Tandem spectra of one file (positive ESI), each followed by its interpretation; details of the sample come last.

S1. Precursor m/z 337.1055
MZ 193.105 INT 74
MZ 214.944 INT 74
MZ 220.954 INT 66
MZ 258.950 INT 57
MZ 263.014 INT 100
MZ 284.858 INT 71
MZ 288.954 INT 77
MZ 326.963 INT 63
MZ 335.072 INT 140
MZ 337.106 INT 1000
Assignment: The ion is C18H18NaO5+. Another ion of the same compound would help confirm this. Retention 194 s.

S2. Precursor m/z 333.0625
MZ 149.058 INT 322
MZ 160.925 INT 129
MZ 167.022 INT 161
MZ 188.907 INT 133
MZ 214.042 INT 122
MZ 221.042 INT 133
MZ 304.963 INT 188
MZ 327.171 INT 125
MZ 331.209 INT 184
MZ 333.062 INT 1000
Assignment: The ion is C12H14N4NaO4S+. Another ion of the same compound would help confirm this. Retention 194 s.

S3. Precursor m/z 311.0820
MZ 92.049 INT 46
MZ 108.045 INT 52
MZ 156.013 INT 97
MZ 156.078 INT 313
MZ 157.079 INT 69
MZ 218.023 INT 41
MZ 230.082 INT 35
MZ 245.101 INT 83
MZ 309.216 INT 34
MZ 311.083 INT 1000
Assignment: Peaks explained: 218.023 C6H8N3O4S+, 156.013 C6H6NO2S+, 108.045 C6H6NO+, 92.049 C6H6N+. [M+H]+ of C12H14N4O4S, probably Sulfadimethoxine, COc1cc(NS(=O)(=O)c2ccc(N)cc2)nc(OC)n1. (p = 0.78). Retention 195 s.
Ranked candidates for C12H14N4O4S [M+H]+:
Sulfadimethoxine, COc1cc(NS(=O)(=O)c2ccc(N)cc2)nc(OC)n1: 0.78
sulphamoprine, COc1cc(OC)nc(NS(=O)(=O)c2ccc(N)cc2)n1: 0.14
Sulfadoxine, COc1ncnc(NS(=O)(=O)c2ccc(N)cc2)c1OC: 0.04
other: 0.04

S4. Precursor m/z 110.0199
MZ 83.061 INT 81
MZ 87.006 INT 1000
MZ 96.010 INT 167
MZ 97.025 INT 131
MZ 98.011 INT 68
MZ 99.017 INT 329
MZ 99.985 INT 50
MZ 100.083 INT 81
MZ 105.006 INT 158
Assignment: Probably not a sample metabolite as such: magnesium adduct ion, MgC2H7O2Na+. A better scan would help confirm this. (p = 0.78). Retention 199 s.

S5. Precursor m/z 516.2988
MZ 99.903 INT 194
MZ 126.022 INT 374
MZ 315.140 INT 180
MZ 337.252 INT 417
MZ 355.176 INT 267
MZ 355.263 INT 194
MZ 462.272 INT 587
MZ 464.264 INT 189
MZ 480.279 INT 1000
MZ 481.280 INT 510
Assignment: Peaks explained: 480.279 C26H42NO5S+, 337.252 C24H33O+, 126.022 C2H8NO3S+. C26H46NO7S+; most likely C26H45NO7S as [M+H]+. No structure assigned. Retention 215 s.

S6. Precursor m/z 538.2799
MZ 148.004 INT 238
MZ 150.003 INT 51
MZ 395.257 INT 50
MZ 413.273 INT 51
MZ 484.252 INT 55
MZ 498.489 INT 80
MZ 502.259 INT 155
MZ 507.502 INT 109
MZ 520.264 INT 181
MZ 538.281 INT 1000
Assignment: The ion is C26H45NNaO7S+. Retention 219 s.

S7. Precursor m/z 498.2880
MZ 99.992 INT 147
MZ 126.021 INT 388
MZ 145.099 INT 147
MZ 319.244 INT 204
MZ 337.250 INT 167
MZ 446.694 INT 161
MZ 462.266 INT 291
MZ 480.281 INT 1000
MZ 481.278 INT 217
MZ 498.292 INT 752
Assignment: Main product ions: 480.281 C26H42NO5S+, 462.266 C26H40NO4S+, 126.021 C2H8NO3S+. Tentative composition C26H44NO6S+. Class: Steroids and steroid derivatives. (p = 0.88). Retention 219 s.

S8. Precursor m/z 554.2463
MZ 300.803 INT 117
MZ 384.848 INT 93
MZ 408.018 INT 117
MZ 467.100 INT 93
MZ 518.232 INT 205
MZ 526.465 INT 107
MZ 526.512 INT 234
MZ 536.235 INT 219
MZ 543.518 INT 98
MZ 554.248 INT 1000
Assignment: Precursor loses H2O to 536.235. Retention 220 s.

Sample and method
Sample origin: Mus musculus
Acquired on: maXis
This injection: material: small intestine
Dataset: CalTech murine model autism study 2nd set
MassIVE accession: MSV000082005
